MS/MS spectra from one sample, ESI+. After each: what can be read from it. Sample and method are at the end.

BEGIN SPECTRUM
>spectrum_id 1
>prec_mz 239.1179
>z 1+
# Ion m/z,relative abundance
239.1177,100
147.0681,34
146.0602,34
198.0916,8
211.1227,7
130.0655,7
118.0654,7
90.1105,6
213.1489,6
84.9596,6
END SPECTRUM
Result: Ion C15H15N2O+, likely [M+H]+ of C15H14N2O; structure open. Confidence 0.87. RT = 3.2 min.
Ranked candidates for C15H14N2O [M+H]+: 1-methyl-3-(pyridin-4-ylmethyl)-3H-indol-2-one, CN1C(=O)C(Cc2ccncc2)c2ccccc21 10%; 1-methyl-3-(pyridin-3-ylmethyl)-3H-indol-2-one, CN1C(=O)C(Cc2cccnc2)c2ccccc21 3%; something else 87%
Peak formulas, by exact mass: m/z 118.0654 C8H8N+; m/z 130.0655 C9H8N+; m/z 146.0602 C9H8NO+ (C6H7N lost); m/z 147.0681 C9H9NO+•; m/z 198.0916 C13H12NO+ (C2H3N lost); m/z 211.1227 C14H15N2+ (CO lost); m/z 239.1177 precursor

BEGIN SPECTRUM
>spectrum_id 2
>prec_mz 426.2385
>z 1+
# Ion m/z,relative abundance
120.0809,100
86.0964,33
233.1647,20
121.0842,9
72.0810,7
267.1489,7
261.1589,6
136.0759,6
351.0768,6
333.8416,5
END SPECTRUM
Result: [M+H]+ of C24H31N3O4; a weak lead is Leu-Phe-Phe, CC(C)CC(N)C(=O)NC(Cc1ccccc1)C(=O)NC(Cc1ccccc1)C(=O)O or something close to it. Class: Polypeptides. Confidence 0.53. RT = 3.3 min.
Ranked candidates for C24H31N3O4 [M+H]+: Phe-Leu-Phe, CC(C)CC(NC(=O)C(N)Cc1ccccc1)C(=O)NC(Cc1ccccc1)C(=O)O 25%; Leu-Phe-Phe, CC(C)CC(N)C(=O)NC(Cc1ccccc1)C(=O)NC(Cc1ccccc1)C(=O)O 14%; Phe-Phe-Leu, CC(C)CC(NC(=O)C(Cc1ccccc1)NC(=O)C(N)Cc1ccccc1)C(=O)O 4%; Phe-Ile-Phe, CCC(C)C(NC(=O)C(N)Cc1ccccc1)C(=O)NC(Cc1ccccc1)C(=O)O 3%; something else 54%
Peak formulas, by exact mass: m/z 72.0810 C4H10N+; m/z 86.0964 C5H12N+; m/z 120.0809 C8H10N+; m/z 136.0759 C8H10NO+; m/z 233.1647 C14H21N2O+; m/z 267.1489 C17H19N2O+

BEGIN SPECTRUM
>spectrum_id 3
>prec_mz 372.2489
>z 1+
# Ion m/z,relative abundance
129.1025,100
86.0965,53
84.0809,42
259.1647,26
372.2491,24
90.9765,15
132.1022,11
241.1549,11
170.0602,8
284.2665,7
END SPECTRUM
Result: Ion C18H34N3O5+, likely [M+H]+ of C18H33N3O5; structure open. Confidence 0.89. RT = 3.3 min.
Peak formulas, by exact mass: m/z 84.0809 C5H10N+; m/z 86.0965 C5H12N+; m/z 129.1025 C6H13N2O+; m/z 132.1022 C6H14NO2+; m/z 170.0602 C11H8NO+; m/z 241.1549 C12H21N2O3+; m/z 259.1647 C12H23N2O4+; m/z 372.2491 precursor

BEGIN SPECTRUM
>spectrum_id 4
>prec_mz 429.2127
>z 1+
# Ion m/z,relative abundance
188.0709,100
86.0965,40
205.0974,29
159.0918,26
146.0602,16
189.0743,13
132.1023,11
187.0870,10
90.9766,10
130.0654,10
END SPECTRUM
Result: Ion C22H29N4O5+, likely [M+H]+ of C22H28N4O5; structure open. Confidence 0.85. RT = 3.3 min.
Ranked candidates: CC(C)CC(NC(=O)C1CCC(=O)N1)C(=O)NC(Cc1c[nH]c2ccccc12)C(=O)O as [M+H]+ (in silico) 7%; CC(C)CC(NC(=O)C(N)CCC(=O)O)C(=O)NC(Cc1c[nH]c2ccccc12)C(=O)O as [M+H-H2O]+ 4%; something else 89%
Peak formulas, by exact mass: m/z 86.0965 C5H12N+; m/z 130.0654 C9H8N+; m/z 132.1023 C6H14NO2+; m/z 146.0602 C9H8NO+; m/z 159.0918 C10H11N2+; m/z 187.0870 C11H11N2O+; m/z 188.0709 C11H10NO2+; m/z 205.0974 C11H13N2O2+

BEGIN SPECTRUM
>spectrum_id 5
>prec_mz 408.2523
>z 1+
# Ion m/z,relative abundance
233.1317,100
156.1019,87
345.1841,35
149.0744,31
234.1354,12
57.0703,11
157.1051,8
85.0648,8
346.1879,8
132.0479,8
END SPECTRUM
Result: Fragments with one fitting formula: 156.1019 C8H14NO2+, 85.0648 C5H9O+, 57.0703 C4H9+. No confident formula. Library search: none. RT = 3.4 min

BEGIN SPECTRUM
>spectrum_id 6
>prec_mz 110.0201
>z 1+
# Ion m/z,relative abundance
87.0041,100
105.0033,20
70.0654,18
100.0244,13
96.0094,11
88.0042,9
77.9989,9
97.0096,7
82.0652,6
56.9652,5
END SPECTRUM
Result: Reads as magnesium adduct ion (MgC2H4N3O+). Confidence 0.91. RT = 3.4 min

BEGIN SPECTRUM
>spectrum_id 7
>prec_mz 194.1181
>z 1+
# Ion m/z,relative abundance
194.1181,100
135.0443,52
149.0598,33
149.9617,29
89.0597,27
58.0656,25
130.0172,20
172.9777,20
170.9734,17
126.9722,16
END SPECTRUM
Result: Tentative composition C11H16NO2+. A better scan would help confirm this. RT = 3.5 min

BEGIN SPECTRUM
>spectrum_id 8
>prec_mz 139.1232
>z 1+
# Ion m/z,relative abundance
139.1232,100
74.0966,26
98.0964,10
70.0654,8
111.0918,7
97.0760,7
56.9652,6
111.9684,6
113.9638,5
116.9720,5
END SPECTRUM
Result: Tentative composition C8H15N2+. A better scan would help confirm this. Confidence 0.72. RT = 3.5 min.
Peak formulas, by exact mass: m/z 70.0654 C4H8N+ (C4H7N lost); m/z 74.0966 C4H12N+ (C4H3N lost); m/z 97.0760 C5H9N2+ (C3H6 lost); m/z 98.0964 C6H12N+ (C2H3N lost); m/z 111.0918 C6H11N2+ (C2H4 lost); m/z 139.1232 precursor

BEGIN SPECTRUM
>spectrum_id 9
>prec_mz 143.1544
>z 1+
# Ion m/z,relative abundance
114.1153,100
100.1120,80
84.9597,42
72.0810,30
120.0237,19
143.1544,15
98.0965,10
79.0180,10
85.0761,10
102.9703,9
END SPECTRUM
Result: Ion C8H19N2+, likely [M+H]+ of C8H18N2; structure open. Confidence 0.74. RT = 3.5 min.
Peak formulas, by exact mass: m/z 72.0810 C4H10N+ (C4H9N lost); m/z 85.0761 C4H9N2+ (C4H10 lost); m/z 98.0965 C6H12N+ (C2H7N lost); m/z 100.1120 C6H14N+ (C2H5N lost); m/z 143.1544 precursor

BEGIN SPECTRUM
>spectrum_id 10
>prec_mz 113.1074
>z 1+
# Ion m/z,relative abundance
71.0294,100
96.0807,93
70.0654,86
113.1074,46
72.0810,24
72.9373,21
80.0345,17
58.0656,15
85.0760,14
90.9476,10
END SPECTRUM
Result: Ion C6H13N2+, likely [M+H]+ of C6H12N2; structure open. Confidence 0.90. RT = 3.6 min.
Peak formulas, by exact mass: m/z 58.0656 C3H8N+ (C3H5N lost); m/z 70.0654 C4H8N+ (C2H5N lost); m/z 72.0810 C4H10N+ (C2H3N lost); m/z 85.0760 C4H9N2+ (C2H4 lost); m/z 96.0807 C6H10N+ (NH3 lost); m/z 113.1074 precursor

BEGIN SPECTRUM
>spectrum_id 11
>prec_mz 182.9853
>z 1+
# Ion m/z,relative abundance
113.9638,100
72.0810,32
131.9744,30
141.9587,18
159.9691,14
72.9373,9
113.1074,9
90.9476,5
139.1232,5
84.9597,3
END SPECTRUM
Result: Reads as iron adduct ion (FeC5H7N2O2+). Confidence 0.82. RT = 3.6 min

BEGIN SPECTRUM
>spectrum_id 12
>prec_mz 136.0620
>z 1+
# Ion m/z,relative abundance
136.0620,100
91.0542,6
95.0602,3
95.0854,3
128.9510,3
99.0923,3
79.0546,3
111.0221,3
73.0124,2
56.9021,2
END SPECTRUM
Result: Tentative composition C5H6N5+. RT = 3.6 min

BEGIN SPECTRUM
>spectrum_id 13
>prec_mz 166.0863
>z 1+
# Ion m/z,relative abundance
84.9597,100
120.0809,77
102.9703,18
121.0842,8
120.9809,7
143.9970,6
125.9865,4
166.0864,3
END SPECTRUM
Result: Composition C9H12NO2+; not identified further. A better scan would help confirm this. Much of the strong signal is not assigned to this ion. RT = 3.6 min

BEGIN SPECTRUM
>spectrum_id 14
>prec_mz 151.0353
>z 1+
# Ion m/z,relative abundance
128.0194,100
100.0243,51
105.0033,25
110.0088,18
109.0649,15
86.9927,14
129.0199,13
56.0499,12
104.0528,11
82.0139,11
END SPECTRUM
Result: Reads as magnesium adduct ion (MgC5H7N2O2+). Confidence 0.79. RT = 3.6 min

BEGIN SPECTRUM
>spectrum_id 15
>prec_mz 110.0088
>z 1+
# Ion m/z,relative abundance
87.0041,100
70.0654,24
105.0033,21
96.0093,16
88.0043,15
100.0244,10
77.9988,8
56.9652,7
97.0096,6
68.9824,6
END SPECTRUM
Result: Reads as magnesium adduct ion (MgC3H4NO2+). Confidence 0.94. RT = 3.7 min

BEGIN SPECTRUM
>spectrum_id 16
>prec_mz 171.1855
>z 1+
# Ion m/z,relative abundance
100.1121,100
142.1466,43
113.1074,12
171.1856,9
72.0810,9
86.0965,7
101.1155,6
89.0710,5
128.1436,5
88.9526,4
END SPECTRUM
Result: Ion C10H23N2+, likely [M+H]+ of C10H22N2; structure open. Confidence 0.89. RT = 3.7 min.
Ranked candidates for C10H22N2 [M+H]+: N,N,N',N'-tetraethylethene-1,2-diamine, CCN(C=CN(CC)CC)CC 17%; something else 83%
Peak formulas, by exact mass: m/z 72.0810 C4H10N+ (C6H13N lost); m/z 86.0965 C5H12N+ (C5H11N lost); m/z 100.1121 C6H14N+ (C4H9N lost); m/z 113.1074 C6H13N2+ (C4H10 lost); m/z 128.1436 C8H18N+ (C2H5N lost); m/z 171.1856 precursor

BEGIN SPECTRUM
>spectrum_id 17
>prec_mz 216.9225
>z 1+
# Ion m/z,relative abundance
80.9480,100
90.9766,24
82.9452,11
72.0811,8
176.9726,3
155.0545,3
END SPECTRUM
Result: Reads as salt cluster ion (C2O2ClF3Na3+). Confidence 0.97. RT = 3.7 min

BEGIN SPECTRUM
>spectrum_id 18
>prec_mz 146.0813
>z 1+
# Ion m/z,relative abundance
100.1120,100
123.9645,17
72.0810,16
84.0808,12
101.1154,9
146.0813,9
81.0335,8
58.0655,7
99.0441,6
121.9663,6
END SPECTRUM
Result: Tentative composition C6H12NO3+. Much of the strong signal is not assigned to this ion. RT = 3.8 min

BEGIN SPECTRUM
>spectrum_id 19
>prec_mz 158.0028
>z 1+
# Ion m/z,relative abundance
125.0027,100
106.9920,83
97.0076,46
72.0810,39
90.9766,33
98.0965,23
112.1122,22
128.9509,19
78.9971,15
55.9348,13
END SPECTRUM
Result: No confident formula. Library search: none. RT = 3.8 min

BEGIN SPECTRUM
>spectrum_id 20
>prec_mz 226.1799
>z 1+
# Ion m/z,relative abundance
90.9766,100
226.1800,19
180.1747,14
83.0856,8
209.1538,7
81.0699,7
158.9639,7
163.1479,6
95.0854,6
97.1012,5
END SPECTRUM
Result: Tentative composition C13H24NO2+. Much of the strong signal is not assigned to this ion. RT = 3.8 min

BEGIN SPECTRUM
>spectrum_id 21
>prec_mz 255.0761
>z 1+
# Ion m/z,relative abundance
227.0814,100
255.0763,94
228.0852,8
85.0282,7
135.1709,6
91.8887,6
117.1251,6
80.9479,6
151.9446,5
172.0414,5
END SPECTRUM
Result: Tentative composition C14H11N2O3+. Confidence 0.76. RT = 3.9 min.
Ranked candidates for C14H10N2O3 [M+H]+: N-[3-(1,3-benzoxazol-2-yl)-4-hydroxyphenyl]formamide, O=CNc1ccc(O)c(-c2nc3ccccc3o2)c1 12%; something else 88%
Peak formulas, by exact mass: m/z 85.0282 C4H5O2+; m/z 227.0814 C13H11N2O2+ (CO lost); m/z 255.0763 precursor

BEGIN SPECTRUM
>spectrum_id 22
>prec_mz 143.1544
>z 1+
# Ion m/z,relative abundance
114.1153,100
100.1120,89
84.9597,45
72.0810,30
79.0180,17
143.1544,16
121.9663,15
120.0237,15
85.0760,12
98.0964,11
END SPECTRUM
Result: Ion C8H19N2+, likely [M+H]+ of C8H18N2; structure open. Confidence 0.74. RT = 3.9 min.
Peak formulas, by exact mass: m/z 72.0810 C4H10N+ (C4H9N lost); m/z 85.0760 C4H9N2+ (C4H10 lost); m/z 98.0964 C6H12N+ (C2H7N lost); m/z 100.1120 C6H14N+ (C2H5N lost); m/z 143.1544 precursor

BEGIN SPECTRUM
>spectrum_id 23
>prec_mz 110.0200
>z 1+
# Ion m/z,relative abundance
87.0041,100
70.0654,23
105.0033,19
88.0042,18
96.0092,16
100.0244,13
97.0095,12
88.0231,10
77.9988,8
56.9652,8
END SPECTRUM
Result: Reads as magnesium adduct ion (MgC2H4N3O+). Confidence 0.91. RT = 3.9 min

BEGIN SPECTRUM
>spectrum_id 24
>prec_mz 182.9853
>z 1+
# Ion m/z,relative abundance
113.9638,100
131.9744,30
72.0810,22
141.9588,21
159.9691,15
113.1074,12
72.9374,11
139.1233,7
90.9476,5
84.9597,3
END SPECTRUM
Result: Likely inorganic or metal-containing ion. Confidence 0.80. RT = 3.9 min

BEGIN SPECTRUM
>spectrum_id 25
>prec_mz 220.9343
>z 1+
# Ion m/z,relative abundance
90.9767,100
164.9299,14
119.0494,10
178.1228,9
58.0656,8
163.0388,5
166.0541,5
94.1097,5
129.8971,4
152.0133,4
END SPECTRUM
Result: Likely inorganic or metal-containing ion. A better scan would help confirm this. Confidence 0.78. RT = 4.0 min

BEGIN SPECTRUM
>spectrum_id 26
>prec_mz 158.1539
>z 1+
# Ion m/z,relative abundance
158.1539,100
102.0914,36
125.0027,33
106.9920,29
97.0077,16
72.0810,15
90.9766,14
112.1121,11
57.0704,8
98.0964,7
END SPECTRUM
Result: Composition C9H20NO+; not identified further. RT = 4.1 min

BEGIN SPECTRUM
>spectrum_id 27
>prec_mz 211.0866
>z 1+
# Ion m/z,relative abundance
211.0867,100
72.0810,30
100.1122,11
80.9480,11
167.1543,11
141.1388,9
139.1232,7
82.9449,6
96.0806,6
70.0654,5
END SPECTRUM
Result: Tentative composition C13H11N2O+. This spectrum alone may not be enough to confirm it. RT = 4.1 min

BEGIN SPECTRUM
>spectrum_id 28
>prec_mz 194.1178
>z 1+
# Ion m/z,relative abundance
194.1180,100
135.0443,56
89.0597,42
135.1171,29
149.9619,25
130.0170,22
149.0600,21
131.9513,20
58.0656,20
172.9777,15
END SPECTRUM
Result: Composition C11H16NO2+; not identified further. A better scan would help confirm this. Confidence 0.97. RT = 4.1 min.
Ranked candidates: (3-carboxyphenyl)methyl-trimethylazanium, C[N+](C)(C)Cc1cccc(C(=O)O)c1 as [M]+ 20%; (4-carboxyphenyl)methyl-trimethylazanium, C[N+](C)(C)Cc1ccc(C(=O)O)cc1 as [M]+ 15%; 1,3-Benzodioxolylbutanamine, CCC(N)Cc1ccc2c(c1)OCO2 as [M+H]+ 10%; something else 55%
Peak formulas, by exact mass: m/z 58.0656 C3H8N+; m/z 135.0443 C8H7O2+ (C3H9N lost); m/z 135.1171 C10H15+ (CHNO2 lost); m/z 149.0600 C9H9O2+ (C2H7N lost); m/z 194.1180 precursor

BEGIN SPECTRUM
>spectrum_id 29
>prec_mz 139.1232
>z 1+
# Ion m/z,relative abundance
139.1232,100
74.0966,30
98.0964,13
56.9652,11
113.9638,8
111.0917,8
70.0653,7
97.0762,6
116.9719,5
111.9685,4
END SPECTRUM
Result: Tentative composition C8H15N2+. This spectrum alone may not be enough to confirm it. Confidence 0.73. RT = 4.2 min.
Peak formulas, by exact mass: m/z 70.0653 C4H8N+ (C4H7N lost); m/z 74.0966 C4H12N+ (C4H3N lost); m/z 97.0762 C5H9N2+ (C3H6 lost); m/z 98.0964 C6H12N+ (C2H3N lost); m/z 111.0917 C6H11N2+ (C2H4 lost); m/z 139.1232 precursor

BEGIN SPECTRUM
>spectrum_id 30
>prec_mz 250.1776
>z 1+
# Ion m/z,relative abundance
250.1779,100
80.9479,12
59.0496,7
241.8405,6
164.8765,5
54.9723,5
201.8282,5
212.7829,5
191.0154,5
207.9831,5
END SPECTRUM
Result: Composition C13H25NNaO2+; not identified further. Another ion of the same compound would help confirm this. RT = 4.2 min

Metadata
Source: Parabacteroides goldsteinii
Instrument: Q Exactive
Preparation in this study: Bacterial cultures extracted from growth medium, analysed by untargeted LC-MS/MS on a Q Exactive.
Run details: material: bacterial culture; treatment: no bile acids (control); time: 72 h; strain: G000969835 | Parabacteroides goldsteinii CL02T12C30
Project: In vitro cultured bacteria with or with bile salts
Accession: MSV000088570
